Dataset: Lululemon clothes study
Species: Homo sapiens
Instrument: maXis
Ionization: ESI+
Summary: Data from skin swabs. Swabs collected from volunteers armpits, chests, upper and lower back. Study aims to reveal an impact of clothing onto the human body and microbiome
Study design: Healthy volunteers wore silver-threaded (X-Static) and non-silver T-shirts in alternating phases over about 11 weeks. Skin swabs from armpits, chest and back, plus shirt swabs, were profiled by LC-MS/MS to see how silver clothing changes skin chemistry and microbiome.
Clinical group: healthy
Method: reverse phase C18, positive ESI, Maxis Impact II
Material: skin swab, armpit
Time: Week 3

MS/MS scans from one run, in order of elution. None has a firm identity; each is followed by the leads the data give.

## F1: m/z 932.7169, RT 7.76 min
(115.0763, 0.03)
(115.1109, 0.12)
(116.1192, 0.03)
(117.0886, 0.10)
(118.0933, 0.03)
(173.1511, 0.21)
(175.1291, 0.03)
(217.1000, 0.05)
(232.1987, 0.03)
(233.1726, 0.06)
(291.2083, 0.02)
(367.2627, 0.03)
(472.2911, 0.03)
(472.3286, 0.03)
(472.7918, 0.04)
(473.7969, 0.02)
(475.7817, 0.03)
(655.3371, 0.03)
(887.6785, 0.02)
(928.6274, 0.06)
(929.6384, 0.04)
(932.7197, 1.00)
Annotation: By mass alone: 116.1192 C5H14N3+. No confident formula. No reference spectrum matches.

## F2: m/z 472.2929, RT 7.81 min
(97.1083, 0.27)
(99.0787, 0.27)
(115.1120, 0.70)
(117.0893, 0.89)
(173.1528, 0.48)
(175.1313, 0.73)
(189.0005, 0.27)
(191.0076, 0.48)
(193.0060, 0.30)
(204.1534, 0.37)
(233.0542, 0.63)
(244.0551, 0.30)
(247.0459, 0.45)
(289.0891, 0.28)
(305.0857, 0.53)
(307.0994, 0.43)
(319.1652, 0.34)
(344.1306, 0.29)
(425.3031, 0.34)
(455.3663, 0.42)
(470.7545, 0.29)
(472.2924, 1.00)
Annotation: Ranked ion formulas (unconfirmed): C24H42NO8+ 0.11. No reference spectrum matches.

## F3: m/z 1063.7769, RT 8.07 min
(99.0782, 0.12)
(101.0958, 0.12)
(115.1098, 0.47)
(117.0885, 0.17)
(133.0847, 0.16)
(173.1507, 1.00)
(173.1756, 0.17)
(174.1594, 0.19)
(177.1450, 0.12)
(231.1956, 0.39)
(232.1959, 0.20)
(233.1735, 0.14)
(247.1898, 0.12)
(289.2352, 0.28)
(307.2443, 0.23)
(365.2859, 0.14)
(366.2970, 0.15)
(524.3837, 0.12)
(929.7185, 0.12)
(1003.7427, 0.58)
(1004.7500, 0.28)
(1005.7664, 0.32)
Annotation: By mass alone: 174.1594 C8H20N3O+, 173.1756 C8H21N4+. No confident formula. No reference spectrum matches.

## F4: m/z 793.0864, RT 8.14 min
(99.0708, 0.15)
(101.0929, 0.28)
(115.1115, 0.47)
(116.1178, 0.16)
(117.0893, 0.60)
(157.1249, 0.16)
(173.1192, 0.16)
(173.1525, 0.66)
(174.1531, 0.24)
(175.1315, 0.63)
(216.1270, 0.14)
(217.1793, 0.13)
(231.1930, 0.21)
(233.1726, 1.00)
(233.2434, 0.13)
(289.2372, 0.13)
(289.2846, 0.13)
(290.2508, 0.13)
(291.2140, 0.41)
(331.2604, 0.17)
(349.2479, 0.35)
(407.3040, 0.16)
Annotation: No confident formula. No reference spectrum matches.

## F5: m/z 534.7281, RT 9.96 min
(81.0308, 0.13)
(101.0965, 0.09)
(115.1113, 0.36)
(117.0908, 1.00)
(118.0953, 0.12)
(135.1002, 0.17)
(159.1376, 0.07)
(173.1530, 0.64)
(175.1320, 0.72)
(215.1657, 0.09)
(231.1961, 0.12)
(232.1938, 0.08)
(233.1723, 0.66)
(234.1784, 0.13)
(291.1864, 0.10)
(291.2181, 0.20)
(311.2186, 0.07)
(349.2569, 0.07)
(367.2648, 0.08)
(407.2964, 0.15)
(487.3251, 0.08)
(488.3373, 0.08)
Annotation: By mass alone: 135.1002 C6H15O3+. No confident formula. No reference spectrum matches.
